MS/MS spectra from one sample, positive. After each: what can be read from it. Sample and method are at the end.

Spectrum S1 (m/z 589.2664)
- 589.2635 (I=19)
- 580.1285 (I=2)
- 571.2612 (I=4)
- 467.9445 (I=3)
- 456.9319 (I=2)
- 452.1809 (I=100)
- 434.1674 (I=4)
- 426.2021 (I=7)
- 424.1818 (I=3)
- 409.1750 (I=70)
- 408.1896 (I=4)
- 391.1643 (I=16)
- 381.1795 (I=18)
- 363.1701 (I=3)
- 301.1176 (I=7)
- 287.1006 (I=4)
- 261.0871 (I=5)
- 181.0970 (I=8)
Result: C32H37N4O7+; most likely C32H36N4O7 as [M+H]+. No structure assigned. Retention 5.3 min.
Peak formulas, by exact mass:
- 181.0970 C9H13N2O2+
- 261.0871 C13H13N2O4+
- 301.1176 C16H17N2O4+
- 391.1643 C23H23N2O4+
- 409.1750 C23H25N2O5+
- 426.2021 C23H28N3O5+
- 452.1809 C24H26N3O6+
- 589.2635 precursor

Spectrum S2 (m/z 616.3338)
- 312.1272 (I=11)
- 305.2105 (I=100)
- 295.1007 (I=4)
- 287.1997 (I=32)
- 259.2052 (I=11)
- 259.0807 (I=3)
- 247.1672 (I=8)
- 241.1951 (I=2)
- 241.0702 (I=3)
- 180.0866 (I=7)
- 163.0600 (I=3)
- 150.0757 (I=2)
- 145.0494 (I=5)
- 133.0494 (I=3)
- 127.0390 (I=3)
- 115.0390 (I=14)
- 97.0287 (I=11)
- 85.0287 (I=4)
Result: Best ion formula, uncertain: C30H50NO12+. This ion alone may not settle the call. Retention 5.7 min.
Peak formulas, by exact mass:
- 97.0287 C5H5O2+
- 115.0390 C5H7O3+
- 145.0494 C6H9O4+
- 180.0866 C6H14NO5+
- 259.2052 C18H27O+
- 287.1997 C19H27O2+
- 305.2105 C19H29O3+

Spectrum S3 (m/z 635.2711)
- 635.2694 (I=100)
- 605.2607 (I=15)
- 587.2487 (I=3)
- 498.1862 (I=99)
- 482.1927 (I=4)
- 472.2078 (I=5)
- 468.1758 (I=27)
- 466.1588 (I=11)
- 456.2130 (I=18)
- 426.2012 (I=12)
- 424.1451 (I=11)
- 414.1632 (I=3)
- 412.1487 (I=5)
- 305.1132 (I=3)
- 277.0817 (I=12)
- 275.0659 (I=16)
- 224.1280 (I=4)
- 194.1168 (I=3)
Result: Best ion formula, uncertain: C33H39N4O9+. Retention 5.1 min.
Peak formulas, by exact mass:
- 275.0659 C13H11N2O5+
- 277.0817 C13H13N2O5+
- 424.1451 C31H20O2+•
- 426.2012 C23H28N3O5+
- 456.2130 C24H30N3O6+
- 468.1758 C24H26N3O7+
- 472.2078 C24H30N3O7+
- 498.1862 C25H28N3O8+
- 605.2607 C32H37N4O8+ loss of CH2O
- 635.2694 precursor

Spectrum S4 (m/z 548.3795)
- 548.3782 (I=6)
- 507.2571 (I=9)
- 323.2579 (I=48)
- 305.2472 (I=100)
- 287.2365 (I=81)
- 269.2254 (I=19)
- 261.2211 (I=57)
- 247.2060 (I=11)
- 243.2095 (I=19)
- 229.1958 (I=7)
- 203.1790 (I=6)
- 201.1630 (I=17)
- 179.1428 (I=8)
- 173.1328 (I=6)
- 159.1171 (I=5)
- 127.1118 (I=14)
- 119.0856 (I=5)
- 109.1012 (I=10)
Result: Fragments with one fitting formula: 173.1328 C13H17+, 159.1171 C12H15+, 127.1118 C8H15O+, 109.1012 C8H13+. Retention 5.1 min.

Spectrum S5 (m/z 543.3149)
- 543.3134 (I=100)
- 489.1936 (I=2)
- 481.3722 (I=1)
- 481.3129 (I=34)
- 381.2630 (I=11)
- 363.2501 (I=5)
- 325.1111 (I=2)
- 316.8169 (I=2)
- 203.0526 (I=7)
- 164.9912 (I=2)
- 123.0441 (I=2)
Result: Precursor loses C6H10O5 to 381.2630. Fragments with one fitting formula: 123.0441 C7H7O2+. Retention 5.7 min.

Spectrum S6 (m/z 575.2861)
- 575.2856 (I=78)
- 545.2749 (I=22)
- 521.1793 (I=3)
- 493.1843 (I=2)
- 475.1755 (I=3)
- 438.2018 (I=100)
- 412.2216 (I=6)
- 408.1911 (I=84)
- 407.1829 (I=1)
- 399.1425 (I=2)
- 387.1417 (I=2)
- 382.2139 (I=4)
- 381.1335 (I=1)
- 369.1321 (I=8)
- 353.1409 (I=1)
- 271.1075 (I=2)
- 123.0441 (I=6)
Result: Best ion formula, uncertain: C32H39N4O6+. Retention 5.1 min.
Peak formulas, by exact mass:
- 123.0441 C7H7O2+
- 408.1911 C23H26N3O4+
- 438.2018 C24H28N3O5+
- 545.2749 C31H37N4O5+ loss of CH2O
- 575.2856 precursor

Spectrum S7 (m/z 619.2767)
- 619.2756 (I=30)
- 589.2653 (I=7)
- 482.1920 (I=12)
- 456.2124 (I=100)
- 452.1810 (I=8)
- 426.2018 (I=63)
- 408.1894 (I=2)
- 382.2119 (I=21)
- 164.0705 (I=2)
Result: Best ion formula, uncertain: C33H39N4O8+. A better scan would help confirm this. Retention 5.4 min.
Peak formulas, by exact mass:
- 382.2119 C22H28N3O3+
- 426.2018 C23H28N3O5+
- 452.1810 C24H26N3O6+
- 456.2124 C24H30N3O6+
- 482.1920 C25H28N3O7+
- 589.2653 C32H37N4O7+ loss of CH2O
- 619.2756 precursor

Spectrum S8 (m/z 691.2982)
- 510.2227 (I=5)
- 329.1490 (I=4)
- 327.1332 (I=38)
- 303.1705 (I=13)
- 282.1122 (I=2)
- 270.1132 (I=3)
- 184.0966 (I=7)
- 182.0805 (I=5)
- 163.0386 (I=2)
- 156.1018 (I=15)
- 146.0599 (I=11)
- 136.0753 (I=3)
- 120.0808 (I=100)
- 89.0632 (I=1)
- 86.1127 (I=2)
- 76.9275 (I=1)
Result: Fragments with one fitting formula: 156.1018 C8H14NO2+, 120.0808 C8H10N+. Retention 5.6 min.

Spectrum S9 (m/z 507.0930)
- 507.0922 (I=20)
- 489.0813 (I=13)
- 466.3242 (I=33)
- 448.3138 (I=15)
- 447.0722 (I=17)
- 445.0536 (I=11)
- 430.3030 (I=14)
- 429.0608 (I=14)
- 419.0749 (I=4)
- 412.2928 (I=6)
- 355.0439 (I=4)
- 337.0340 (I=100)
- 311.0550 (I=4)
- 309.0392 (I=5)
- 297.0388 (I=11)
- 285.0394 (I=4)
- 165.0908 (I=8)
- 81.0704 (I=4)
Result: C26H19O11+; most likely C26H18O11 as [M+H]+. No structure assigned. Retention 5.4 min.
Peak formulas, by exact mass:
- 297.0388 C16H9O6+
- 309.0392 C17H9O6+
- 311.0550 C17H11O6+
- 355.0439 C18H11O8+
- 419.0749 C23H15O8+ loss of C3H4O3
- 429.0608 C24H13O8+ loss of C2H6O3
- 447.0722 C24H15O9+ loss of C2H4O2
- 489.0813 C26H17O10+ loss of H2O
- 507.0922 precursor

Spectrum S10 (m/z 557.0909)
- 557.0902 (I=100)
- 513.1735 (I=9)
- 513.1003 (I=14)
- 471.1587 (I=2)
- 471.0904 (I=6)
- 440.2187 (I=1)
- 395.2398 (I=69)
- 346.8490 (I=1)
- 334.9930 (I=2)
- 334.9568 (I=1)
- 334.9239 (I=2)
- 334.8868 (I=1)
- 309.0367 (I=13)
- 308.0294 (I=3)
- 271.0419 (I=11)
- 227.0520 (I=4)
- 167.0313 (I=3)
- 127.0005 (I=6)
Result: Composition C24H22NaO14+; not identified further. A better scan would help confirm this. Retention 5.2 min.

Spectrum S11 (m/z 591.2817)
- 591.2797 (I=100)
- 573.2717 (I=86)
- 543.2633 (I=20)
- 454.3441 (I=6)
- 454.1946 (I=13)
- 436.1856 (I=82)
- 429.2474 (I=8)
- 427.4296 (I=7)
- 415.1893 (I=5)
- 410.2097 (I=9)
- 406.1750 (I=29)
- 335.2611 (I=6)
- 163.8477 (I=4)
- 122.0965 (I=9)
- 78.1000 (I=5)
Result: C32H39N4O7+; most likely C32H38N4O7 as [M+H]+. No structure assigned. Retention 5.5 min.
Peak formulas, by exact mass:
- 122.0965 C8H12N+
- 406.1750 C23H24N3O4+
- 436.1856 C24H26N3O5+
- 573.2717 C32H37N4O6+ loss of H2O
- 591.2797 precursor

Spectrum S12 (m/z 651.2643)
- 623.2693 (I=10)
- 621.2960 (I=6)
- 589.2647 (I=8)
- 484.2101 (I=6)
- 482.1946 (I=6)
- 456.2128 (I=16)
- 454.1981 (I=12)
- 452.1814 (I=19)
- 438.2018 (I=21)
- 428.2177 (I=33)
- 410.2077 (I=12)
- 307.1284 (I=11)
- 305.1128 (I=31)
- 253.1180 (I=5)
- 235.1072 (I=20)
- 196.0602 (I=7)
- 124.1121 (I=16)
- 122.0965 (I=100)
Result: Fragments with one fitting formula: 124.1121 C8H14N+, 122.0965 C8H12N+. Retention 5.5 min.

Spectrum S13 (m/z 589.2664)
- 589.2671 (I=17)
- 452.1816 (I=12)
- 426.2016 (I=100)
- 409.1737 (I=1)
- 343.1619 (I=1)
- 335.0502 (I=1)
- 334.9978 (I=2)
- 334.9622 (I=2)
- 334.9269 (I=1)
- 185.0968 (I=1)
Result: Best ion formula, uncertain: C32H37N4O7+. Retention 5.6 min.
Peak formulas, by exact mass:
- 426.2016 C23H28N3O5+
- 452.1816 C24H26N3O6+
- 589.2671 precursor

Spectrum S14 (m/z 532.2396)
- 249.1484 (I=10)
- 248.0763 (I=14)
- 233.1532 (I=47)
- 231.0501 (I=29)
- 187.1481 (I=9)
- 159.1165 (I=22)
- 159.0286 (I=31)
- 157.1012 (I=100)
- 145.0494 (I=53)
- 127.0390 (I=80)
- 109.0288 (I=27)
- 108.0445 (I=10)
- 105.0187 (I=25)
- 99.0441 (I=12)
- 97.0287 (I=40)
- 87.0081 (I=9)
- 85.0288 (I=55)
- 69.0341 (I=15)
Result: Best ion formula, uncertain: C24H38NO12+. This ion alone may not settle the call. Retention 5.6 min.
Peak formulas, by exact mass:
- 69.0341 C4H5O+
- 85.0288 C4H5O2+
- 87.0081 C3H3O3+
- 97.0287 C5H5O2+
- 99.0441 C5H7O2+
- 105.0187 C3H5O4+
- 108.0445 C6H6NO+
- 109.0288 C6H5O2+
- 127.0390 C6H7O3+
- 145.0494 C6H9O4+
- 157.1012 C12H13+
- 159.0286 C6H7O5+
- 159.1165 C12H15+
- 187.1481 C14H19+
- 231.0501 C9H11O7+
- 233.1532 C15H21O2+
- 248.0763 C9H14NO7+
- 249.1484 C15H21O3+

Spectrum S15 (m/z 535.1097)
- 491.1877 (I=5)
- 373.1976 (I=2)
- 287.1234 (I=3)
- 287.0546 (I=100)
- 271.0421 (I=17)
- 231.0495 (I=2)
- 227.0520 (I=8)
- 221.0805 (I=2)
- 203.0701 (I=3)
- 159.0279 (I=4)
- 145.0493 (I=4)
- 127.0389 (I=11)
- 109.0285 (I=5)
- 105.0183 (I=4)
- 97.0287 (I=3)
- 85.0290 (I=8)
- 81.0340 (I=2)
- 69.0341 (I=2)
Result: Likely UNII-Y21Y84KXUM, O=C(O)CC(=O)OCC1OC(Oc2c(-c3ccc(O)cc3)oc3cc(O)cc(O)c3c2=O)C(O)C(O)C1O or a close isomer (C24H22O14, [M+H]+). Class: Flavonoids. Retention 5.3 min.
Structure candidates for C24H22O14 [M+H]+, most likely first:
- UNII-Y21Y84KXUM, O=C(O)CC(=O)OCC1OC(Oc2c(-c3ccc(O)cc3)oc3cc(O)cc(O)c3c2=O)C(O)C(O)C1O 0.74
- other 0.26
Peak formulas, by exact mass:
- 85.0290 C4H5O2+
- 109.0285 C6H5O2+
- 127.0389 C6H7O3+
- 287.0546 C15H11O6+

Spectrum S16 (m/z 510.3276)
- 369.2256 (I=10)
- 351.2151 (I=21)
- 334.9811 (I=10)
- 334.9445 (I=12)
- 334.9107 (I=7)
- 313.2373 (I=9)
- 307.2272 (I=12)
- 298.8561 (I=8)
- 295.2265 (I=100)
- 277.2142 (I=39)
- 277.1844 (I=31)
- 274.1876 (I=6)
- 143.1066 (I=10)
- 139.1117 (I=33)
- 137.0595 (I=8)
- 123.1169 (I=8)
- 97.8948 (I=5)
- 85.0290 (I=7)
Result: Composition C24H48NO10+; not identified further. A better scan would help confirm this. Much of the strong signal is not assigned to this ion. Retention 5.4 min.

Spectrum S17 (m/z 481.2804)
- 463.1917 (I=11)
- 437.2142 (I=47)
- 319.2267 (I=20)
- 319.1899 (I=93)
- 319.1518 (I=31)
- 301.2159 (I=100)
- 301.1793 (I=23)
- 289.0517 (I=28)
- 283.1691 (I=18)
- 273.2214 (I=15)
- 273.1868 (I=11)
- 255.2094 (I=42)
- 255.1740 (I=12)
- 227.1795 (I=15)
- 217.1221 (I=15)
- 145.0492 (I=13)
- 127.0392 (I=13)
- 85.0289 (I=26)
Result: Composition C26H41O8+; not identified further. A better scan would help confirm this. Retention 5.2 min.
Peak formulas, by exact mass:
- 85.0289 C4H5O2+
- 127.0392 C6H7O3+
- 145.0492 C6H9O4+
- 217.1221 C14H17O2+
- 227.1795 C17H23+
- 255.1740 C18H23O+
- 273.2214 C19H29O+
- 301.1793 C19H25O3+
- 301.2159 C20H29O2+
- 319.1899 C19H27O4+
- 319.2267 C20H31O3+

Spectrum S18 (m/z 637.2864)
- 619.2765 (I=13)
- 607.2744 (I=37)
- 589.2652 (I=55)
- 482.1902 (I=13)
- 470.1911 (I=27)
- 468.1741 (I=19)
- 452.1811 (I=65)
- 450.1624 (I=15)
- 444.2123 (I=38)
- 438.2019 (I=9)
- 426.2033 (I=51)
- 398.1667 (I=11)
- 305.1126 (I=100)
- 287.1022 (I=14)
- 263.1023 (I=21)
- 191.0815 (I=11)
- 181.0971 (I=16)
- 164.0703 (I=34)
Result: C33H41N4O9+; most likely C33H40N4O9 as [M+H]+. No structure assigned. A better scan would help confirm this. Retention 5.1 min.
Peak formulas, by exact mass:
- 164.0703 C9H10NO2+
- 181.0971 C9H13N2O2+
- 191.0815 C10H11N2O2+
- 263.1023 C13H15N2O4+
- 287.1022 C15H15N2O4+
- 305.1126 C15H17N2O5+
- 398.1667 C30H22O+•
- 438.2019 C24H28N3O5+
- 444.2123 C23H30N3O6+
- 450.1624 C21H26N2O9+•
- 452.1811 C24H26N3O6+
- 470.1911 C24H28N3O7+
- 589.2652 C32H37N4O7+ loss of CH4O2
- 619.2765 C33H39N4O8+ loss of H2O

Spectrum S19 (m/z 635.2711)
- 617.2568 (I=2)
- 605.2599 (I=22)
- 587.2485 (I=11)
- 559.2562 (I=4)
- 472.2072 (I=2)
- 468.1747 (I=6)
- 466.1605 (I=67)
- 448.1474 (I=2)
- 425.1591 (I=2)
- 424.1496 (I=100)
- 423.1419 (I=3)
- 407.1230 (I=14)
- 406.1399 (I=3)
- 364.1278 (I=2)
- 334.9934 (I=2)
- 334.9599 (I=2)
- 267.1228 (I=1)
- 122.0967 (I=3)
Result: Best ion formula, uncertain: C33H39N4O9+. A better scan would help confirm this. Retention 5.5 min.
Peak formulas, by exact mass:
- 407.1230 C22H19N2O6+
- 424.1496 C22H22N3O6+
- 466.1605 C24H24N3O7+
- 559.2562 C31H35N4O6+ loss of C2H4O3
- 587.2485 C32H35N4O7+ loss of CH4O2
- 605.2599 C32H37N4O8+ loss of CH2O

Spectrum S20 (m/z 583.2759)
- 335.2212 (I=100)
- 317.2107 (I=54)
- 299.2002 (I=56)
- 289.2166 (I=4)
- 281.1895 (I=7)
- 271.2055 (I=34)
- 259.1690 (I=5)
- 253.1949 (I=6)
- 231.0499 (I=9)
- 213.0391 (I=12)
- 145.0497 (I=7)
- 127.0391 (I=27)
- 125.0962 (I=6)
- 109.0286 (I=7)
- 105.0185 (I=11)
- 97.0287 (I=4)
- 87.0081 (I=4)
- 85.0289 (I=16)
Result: Best ion formula, uncertain: C29H43O12+. Retention 5.2 min.
Peak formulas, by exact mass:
- 85.0289 C4H5O2+
- 97.0287 C5H5O2+
- 105.0185 C3H5O4+
- 109.0286 C6H5O2+
- 125.0962 C8H13O+
- 127.0391 C6H7O3+
- 145.0497 C6H9O4+
- 213.0391 C9H9O6+
- 231.0499 C9H11O7+
- 253.1949 C19H25+
- 259.1690 C17H23O2+
- 271.2055 C19H27O+
- 281.1895 C20H25O+
- 299.2002 C20H27O2+
- 317.2107 C20H29O3+
- 335.2212 C20H31O4+

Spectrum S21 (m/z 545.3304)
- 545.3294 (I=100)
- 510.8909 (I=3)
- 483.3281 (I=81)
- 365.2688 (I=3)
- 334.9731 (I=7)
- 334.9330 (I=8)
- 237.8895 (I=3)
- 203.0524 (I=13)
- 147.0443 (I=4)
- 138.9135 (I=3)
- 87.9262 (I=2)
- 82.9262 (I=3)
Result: Ranked ion formulas (unconfirmed): C32H49O5S+ (score 0.14, explains 55%). Retention 5.6 min.

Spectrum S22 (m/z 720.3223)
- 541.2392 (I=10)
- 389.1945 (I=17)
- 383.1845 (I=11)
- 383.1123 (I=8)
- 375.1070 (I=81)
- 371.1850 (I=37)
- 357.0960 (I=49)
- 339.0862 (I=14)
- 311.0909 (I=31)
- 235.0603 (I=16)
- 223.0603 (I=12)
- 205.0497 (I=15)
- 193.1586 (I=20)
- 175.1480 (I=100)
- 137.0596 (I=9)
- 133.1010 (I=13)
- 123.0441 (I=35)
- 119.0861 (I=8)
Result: C36H50NO14+; most likely C36H46O14 as [M+NH4]+. No structure assigned. A better scan would help confirm this. Retention 5.1 min.
Peak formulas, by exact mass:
- 119.0861 C9H11+
- 123.0441 C7H7O2+
- 133.1010 C10H13+
- 137.0596 C8H9O2+
- 175.1480 C13H19+
- 193.1586 C13H21O+
- 205.0497 C11H9O4+
- 223.0603 C11H11O5+
- 235.0603 C12H11O5+
- 311.0909 C18H15O5+
- 339.0862 C19H15O6+
- 357.0960 C19H17O7+
- 371.1850 C22H27O5+
- 375.1070 C19H19O8+
- 383.1123 C21H19O7+
- 383.1845 C23H27O5+

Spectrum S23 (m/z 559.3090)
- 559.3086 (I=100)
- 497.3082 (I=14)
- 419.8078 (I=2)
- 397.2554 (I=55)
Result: Best ion formula, uncertain: C26H48NaO11+. Retention 5.1 min.
Structure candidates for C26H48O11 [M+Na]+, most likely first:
- glas#24, CC(CCCCCCCCCCCC(=O)OC1OC(CO)C(O)C(O)C1O)OC1OC(C)C(O)CC1O 0.12
- other 0.88
Peak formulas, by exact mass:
- 397.2554 C20H38NaO6+
- 497.3082 C25H46NaO8+ loss of CH2O3
- 559.3086 precursor

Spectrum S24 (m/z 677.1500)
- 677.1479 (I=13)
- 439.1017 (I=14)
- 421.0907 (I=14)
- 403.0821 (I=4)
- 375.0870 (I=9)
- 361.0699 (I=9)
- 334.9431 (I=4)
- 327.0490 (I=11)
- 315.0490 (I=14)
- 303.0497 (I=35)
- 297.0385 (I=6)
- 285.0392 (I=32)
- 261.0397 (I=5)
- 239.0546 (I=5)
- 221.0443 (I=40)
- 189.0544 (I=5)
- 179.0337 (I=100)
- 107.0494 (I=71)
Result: Ranked ion formulas (unconfirmed): C34H29O15+ (score 0.90, explains 89%). The first would be C34H28O15 as [M+H]+. If C34H29O15+: fragment formulas: 439.1017 C23H19O9+, 421.0907 C23H17O8+, 403.0821 C23H15O7+, 375.0870 C22H15O6+, 361.0699 C21H13O6+, 327.0490 C17H11O7+, 315.0490 C16H11O7+, 303.0497 C15H11O7+, 297.0385 C16H9O6+, 285.0392 C15H9O6+, 261.0397 C13H9O6+, 239.0546 C11H11O6+, 221.0443 C11H9O5+, 189.0544 C11H9O3+, 179.0337 C9H7O4+, 107.0494 C7H7O+. Retention 5.1 min.

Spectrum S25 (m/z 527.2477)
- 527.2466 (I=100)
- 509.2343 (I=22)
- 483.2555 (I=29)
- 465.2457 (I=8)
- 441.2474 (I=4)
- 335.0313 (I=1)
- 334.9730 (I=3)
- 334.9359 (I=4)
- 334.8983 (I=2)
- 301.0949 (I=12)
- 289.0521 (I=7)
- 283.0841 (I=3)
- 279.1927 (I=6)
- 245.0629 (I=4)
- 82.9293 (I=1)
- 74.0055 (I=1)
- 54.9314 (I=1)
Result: C24H40NaO11+; most likely C24H40O11 as [M+Na]+. No structure assigned. Retention 5.4 min.
Peak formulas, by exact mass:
- 245.0629 C8H14NaO7+
- 279.1927 C15H28NaO3+
- 289.0521 C9H14NaO9+
- 441.2474 C23H37O8+ loss of CH3NaO3
- 465.2457 C23H38NaO8+ loss of CH2O3
- 483.2555 C23H40NaO9+ loss of CO2
- 509.2343 C24H38NaO10+ loss of H2O
- 527.2466 precursor

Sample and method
Organism or sample type: Dryopteris
MS platform: Orbitrap Fusion
Study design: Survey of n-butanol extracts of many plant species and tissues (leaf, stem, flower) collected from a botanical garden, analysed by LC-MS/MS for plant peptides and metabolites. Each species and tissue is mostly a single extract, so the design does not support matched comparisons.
Sample: setting: botanical garden, adult live plants; material: leaf
Title: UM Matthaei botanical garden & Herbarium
